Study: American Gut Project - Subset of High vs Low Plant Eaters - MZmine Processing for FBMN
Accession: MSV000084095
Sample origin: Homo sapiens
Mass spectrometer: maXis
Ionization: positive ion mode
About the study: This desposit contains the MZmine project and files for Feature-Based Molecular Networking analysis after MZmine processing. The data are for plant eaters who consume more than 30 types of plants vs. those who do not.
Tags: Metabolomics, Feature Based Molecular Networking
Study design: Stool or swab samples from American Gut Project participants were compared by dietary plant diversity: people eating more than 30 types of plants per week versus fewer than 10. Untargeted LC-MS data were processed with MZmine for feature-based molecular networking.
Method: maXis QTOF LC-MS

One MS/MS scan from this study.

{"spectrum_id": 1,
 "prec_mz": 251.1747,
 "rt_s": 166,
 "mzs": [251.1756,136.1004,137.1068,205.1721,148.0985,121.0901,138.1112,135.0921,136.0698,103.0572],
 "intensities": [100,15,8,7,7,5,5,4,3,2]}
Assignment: Ion formula probably C14H23N2O2+.
